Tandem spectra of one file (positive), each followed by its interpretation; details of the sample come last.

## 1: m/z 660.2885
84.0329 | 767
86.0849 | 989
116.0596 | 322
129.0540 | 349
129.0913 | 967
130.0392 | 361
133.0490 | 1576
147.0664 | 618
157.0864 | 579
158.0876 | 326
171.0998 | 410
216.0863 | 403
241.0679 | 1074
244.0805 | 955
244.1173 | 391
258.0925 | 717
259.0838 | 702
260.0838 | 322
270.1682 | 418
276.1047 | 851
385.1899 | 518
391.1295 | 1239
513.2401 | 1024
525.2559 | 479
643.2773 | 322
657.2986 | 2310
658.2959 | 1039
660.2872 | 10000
Small ions: 129.0913 C7H13O2+. tR 2.0 min.

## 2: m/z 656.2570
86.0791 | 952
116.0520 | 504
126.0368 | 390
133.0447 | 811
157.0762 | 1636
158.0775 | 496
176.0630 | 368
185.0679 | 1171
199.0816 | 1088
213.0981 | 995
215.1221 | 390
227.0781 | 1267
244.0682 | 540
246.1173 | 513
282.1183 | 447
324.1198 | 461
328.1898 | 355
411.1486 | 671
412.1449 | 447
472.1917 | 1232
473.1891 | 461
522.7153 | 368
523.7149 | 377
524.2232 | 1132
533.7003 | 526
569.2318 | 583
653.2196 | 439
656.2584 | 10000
Unassigned. tR 2.1 min.

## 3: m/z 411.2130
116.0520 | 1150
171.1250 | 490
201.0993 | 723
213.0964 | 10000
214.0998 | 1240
No confident match or formula. tR 2.1 min.

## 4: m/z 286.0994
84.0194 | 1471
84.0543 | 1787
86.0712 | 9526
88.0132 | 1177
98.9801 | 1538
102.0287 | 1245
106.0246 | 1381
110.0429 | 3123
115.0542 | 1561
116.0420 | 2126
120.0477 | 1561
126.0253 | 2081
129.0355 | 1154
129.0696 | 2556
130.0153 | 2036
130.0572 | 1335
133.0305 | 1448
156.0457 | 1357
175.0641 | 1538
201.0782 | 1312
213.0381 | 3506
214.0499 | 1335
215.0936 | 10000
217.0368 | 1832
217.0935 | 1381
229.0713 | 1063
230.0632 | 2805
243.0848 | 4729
Small ions: 129.0696 C10H9+, 115.0542 C9H7+, 84.0543 C3H6N3+. tR 2.3 min.

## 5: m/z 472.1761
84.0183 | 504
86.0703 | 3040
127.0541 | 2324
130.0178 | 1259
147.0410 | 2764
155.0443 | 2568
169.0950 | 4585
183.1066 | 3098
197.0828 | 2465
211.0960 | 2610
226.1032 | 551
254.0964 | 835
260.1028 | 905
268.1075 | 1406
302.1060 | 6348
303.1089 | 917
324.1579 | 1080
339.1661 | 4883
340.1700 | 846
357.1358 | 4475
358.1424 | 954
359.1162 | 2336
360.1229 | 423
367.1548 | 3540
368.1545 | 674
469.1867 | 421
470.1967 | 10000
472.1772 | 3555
Small ions: 155.0443 C6H7N2O3+, 127.0541 C10H7+, 86.0703 C3H8N3+. tR 2.3 min.

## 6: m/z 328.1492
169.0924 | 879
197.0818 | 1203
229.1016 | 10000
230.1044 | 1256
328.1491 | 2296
Candidate ion formulas, none certain: C18H22N3OS+ 0.09. tR 2.3 min.

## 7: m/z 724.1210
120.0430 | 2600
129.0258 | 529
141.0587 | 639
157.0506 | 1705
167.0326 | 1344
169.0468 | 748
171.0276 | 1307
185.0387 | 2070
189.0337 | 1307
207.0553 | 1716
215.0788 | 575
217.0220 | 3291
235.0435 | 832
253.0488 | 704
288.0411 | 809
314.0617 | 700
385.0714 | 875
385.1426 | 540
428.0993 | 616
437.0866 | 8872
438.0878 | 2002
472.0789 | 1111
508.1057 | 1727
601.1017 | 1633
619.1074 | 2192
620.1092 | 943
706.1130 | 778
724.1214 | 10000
No annotation. tR 2.3 min.

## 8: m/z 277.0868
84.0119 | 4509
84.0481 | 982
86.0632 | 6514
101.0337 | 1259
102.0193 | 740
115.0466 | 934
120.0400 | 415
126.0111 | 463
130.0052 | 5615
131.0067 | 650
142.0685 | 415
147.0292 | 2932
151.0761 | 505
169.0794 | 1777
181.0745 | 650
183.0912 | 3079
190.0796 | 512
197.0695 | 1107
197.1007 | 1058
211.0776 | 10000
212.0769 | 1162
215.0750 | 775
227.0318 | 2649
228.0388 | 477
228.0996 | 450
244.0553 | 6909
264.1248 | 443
Small ions: 151.0761 C9H11O2+, 102.0193 C3H4NO3+. tR 2.4 min.

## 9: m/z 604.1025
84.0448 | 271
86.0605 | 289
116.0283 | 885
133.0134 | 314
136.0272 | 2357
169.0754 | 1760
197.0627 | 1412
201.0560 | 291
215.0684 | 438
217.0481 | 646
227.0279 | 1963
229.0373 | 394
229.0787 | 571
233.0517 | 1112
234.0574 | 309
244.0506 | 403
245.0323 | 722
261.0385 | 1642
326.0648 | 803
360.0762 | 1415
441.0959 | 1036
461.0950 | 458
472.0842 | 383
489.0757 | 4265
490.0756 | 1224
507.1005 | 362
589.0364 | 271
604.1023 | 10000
Small ions: 86.0605 C4H8NO+, 84.0448 C4H6NO+. tR 2.4 min.

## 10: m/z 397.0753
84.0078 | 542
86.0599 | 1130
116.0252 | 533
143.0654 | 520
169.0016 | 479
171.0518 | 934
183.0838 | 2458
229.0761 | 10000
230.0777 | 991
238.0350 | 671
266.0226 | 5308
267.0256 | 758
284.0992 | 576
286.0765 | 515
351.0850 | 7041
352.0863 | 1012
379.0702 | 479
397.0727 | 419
Small ions: 86.0599 C4H8NO+, 84.0078 C3H2NO2+. tR 2.4 min.

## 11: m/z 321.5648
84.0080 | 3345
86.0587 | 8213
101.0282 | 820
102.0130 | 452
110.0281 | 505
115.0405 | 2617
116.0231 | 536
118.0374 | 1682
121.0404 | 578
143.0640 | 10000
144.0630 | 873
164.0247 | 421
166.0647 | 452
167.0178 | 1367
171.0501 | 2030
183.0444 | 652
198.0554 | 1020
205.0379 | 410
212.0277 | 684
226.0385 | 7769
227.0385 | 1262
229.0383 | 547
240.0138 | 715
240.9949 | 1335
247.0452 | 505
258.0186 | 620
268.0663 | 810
Small ions: 86.0587 C4H8NO+, 84.0080 C3H2NO2+. tR 2.4 min.

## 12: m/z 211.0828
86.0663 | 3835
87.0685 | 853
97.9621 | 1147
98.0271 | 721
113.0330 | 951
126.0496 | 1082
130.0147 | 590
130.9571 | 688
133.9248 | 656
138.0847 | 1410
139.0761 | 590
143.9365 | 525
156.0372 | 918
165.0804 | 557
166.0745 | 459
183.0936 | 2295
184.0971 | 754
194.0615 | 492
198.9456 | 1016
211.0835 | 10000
Small ions: 139.0761 C8H11O2+, 113.0330 C4H5N2O2+. tR 6.0 min.

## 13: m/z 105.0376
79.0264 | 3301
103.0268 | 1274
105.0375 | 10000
Ion formula probably C4H9OS+. This scan alone may not settle the call. tR 6.3 min.

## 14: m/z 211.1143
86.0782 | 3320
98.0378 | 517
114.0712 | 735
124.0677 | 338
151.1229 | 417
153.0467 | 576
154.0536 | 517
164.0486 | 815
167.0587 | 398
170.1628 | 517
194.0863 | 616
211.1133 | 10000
Mass differences fit NH3 to 194.0863. Small ions: 151.1229 C9H15N2+. tR 8.0 min.

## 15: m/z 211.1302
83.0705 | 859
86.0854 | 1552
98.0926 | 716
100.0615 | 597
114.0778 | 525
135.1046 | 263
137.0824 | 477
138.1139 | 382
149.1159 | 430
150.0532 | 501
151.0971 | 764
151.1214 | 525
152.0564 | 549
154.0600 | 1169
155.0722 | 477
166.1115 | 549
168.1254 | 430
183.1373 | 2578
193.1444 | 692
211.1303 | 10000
Mass differences fit C3H9N to 152.0564. Small ions: 149.1159 C7H17O3+. tR 9.1 min.

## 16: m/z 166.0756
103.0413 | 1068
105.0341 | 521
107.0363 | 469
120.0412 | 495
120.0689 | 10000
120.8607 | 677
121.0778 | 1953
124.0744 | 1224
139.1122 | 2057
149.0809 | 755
Mass differences fit CH2O2 to 120.0689. tR 9.3 min.

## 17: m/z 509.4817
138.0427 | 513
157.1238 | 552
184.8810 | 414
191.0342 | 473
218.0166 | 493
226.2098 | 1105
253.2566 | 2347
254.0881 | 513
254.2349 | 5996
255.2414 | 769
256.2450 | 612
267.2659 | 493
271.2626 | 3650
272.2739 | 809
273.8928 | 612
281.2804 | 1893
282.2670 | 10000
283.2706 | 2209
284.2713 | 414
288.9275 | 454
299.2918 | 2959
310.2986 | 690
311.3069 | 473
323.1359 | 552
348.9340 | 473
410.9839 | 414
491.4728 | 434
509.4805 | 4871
Candidate ion formulas, none certain: C30H61N4O2+ 0.27. tR 9.3 min.

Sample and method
Study organism: Homo sapiens
Acquired on: maXis
Setting: aerobic
Material: culture supernatant
Strain: Staphylococcus epidermidis NIHLM023
Medium: tryptic soy broth
Extract: SPE, 100% methanol elution
Method: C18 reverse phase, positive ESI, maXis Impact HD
Project: HMP cultures full set
Repository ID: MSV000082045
